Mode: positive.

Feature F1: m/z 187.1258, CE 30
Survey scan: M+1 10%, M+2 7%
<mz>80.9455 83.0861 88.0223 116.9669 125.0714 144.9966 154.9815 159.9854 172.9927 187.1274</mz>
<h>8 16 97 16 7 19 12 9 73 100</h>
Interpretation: C9H19N2S+; most likely C9H18N2S as [M+H]+. No structure assigned. Retention 2.6 min.

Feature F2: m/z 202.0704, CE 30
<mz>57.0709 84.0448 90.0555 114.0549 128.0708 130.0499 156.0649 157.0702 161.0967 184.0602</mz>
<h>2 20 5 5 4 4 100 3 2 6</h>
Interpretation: Composition C8H12NO5+; not identified further. This scan alone may not settle the call. Retention 2.6 min.

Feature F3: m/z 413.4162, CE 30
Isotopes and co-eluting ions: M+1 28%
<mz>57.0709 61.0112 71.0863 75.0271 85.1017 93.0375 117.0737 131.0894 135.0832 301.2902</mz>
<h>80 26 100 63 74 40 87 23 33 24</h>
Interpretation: By mass alone: 85.1017 C6H13+, 71.0863 C5H11+. Retention 2.6 min.

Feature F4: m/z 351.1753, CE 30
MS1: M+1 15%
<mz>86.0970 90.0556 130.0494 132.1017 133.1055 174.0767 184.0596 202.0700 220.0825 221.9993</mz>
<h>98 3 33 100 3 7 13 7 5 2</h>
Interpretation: Tentative composition C14H27N2O8+. Another ion of the same compound would help confirm this. Confidence 0.76. Retention 2.5 min.
Peaks: 86.0970: C5H12N+; 130.0494: C5H8NO3+; 132.1017: C6H14NO2+; 174.0767: C7H12NO4+; 220.0825: C8H14NO6+

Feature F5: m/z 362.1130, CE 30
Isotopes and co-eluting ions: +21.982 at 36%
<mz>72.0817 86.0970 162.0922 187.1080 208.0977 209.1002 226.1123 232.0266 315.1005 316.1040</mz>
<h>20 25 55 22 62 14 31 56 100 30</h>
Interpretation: By mass alone: 86.0970 C5H12N+. Commonly read as 86.0970 (leucine or isoleucine immonium), though other structures fit. Tentative formulas, best first: C20H16N3O4+, score 0.74. Top candidate: [M+H]+ of C20H15N3O4. Retention 2.6 min.

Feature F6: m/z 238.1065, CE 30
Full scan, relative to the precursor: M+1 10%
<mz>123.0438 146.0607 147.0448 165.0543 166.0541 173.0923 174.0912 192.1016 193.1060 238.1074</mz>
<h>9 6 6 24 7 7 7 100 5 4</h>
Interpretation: [M+H]+ of C12H15NO4, probably 3-(4-hydroxyphenyl)-2-(2-oxopropylamino)propanoic acid, CC(=O)CNC(Cc1ccc(O)cc1)C(=O)O. Likely class: Carboxylic acids and derivatives. Confidence 0.74. Retention 2.6 min.
Peaks: 123.0438: C7H7O2+; 146.0607: C9H8NO+; 147.0448: C9H7O2+; 165.0543: C9H9O3+ from *C(Cc1ccc(O)cc1)C(=O)O; 174.0912: C11H12NO+; 192.1016: C11H14NO2+; 238.1074: C12H16NO4+ precursor
Ranked candidates for C12H15NO4 [M+H]+: 3-(4-hydroxyphenyl)-2-(2-oxopropylamino)propanoic acid, CC(=O)CNC(Cc1ccc(O)cc1)C(=O)O 74%; something else 26%

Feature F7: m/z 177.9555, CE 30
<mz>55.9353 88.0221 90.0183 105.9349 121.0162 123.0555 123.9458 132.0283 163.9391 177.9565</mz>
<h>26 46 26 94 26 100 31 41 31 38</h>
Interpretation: Likely inorganic or metal-containing ion. Confidence 0.80. Retention 2.6 min.

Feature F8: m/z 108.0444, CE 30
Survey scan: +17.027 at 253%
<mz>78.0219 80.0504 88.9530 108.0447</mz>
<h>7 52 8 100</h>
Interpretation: Tentative composition C6H6NO+. Confidence 0.54. Retention 2.5 min.
Peaks: 80.0504: C5H6N+; 108.0447: C6H6NO+ precursor
Ranked candidates for C6H5NO [M+H]+: Pyridine-3-carbaldehyde, O=Cc1cccnc1 18%; something else 82%

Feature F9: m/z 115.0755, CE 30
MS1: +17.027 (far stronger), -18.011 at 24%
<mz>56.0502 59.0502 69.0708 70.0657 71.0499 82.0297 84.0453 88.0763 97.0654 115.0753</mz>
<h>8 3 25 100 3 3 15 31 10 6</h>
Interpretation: Mass differences fit H2O to 97.0654, CH2O2 to 69.0708. By mass alone: 97.0654 C6H9O+, 70.0657 C4H8N+, 56.0502 C3H6N+. Commonly read as 70.0657 (proline immonium), though other structures fit. Retention 2.5 min.

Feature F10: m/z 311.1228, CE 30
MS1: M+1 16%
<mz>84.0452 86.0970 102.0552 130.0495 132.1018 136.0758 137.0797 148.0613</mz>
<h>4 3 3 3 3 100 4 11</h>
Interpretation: Tentatively tyrosylglutamic acid, NC(Cc1ccc(O)cc1)C(=O)NC(CCC(=O)O)C(=O)O or a related isomer (C14H18N2O6, [M+H]+). Likely class: Carboxylic acids and derivatives. Confidence 0.69. Retention 2.5 min.
Peaks: 84.0452: C4H6NO+; 136.0758: C8H10NO+; 148.0613: C5H10NO4+
Ranked candidates for C14H18N2O6 [M+H]+: tyrosylglutamic acid, NC(Cc1ccc(O)cc1)C(=O)NC(CCC(=O)O)C(=O)O 69%; something else 31%

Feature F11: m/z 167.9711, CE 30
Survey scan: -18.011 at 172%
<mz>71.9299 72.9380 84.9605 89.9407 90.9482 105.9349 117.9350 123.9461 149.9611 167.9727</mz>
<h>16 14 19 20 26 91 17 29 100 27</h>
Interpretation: Likely inorganic or metal-containing ion. Confidence 0.80. Retention 2.6 min.

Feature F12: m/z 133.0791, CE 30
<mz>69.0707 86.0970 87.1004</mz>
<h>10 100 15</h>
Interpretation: Tentative composition C5H13N2S+. Confidence 0.52. Retention 2.5 min.
Peaks: 69.0707: C5H9+; 86.0970: C5H12N+

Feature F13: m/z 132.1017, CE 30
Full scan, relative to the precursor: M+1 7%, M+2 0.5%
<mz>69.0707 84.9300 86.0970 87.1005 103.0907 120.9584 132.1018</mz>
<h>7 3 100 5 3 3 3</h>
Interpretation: Tentatively Leucine, CC(C)CC(N)C(=O)O or a related isomer (C6H13NO2, [M+H]+). Likely class: Carboxylic acids and derivatives. Confidence 0.61. Retention 2.6 min.
Peaks: 69.0707: C5H9+; 86.0970: C5H12N+; 132.1018: C6H14NO2+ precursor
Ranked candidates for C6H13NO2 [M+H]+: Leucine, CC(C)CC(N)C(=O)O 61%; Isoleucine, CCC(C)C(N)C(=O)O 5%; something else 34%

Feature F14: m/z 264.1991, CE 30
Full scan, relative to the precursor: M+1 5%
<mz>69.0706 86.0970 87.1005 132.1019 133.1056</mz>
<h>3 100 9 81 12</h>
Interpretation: Composition C12H27N2O4+; not identified further. What was isolated is the M+1 isotope of that ion. Confidence 0.98. Retention 2.5 min.

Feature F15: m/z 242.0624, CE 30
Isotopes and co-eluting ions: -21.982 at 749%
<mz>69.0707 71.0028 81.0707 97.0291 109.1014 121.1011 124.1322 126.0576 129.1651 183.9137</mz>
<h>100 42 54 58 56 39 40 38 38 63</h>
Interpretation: C8H13NNaO6+; most likely C8H13NO6 as [M+Na]+. No structure assigned. Likely class: Carboxylic acids and derivatives. This scan alone may not settle the call. Confidence 0.73. Retention 2.6 min.
Peaks: 69.0707: C5H9+; 81.0707: C6H9+; 97.0291: C5H5O2+

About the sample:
Organism: Homo sapiens
Mass spectrometer: Agilent 6545 QTOF
Extract: 80% methanol
Strain: MDA-MB-231
Material: breast cancer cells
Genotype: control (empty vector)
Sample: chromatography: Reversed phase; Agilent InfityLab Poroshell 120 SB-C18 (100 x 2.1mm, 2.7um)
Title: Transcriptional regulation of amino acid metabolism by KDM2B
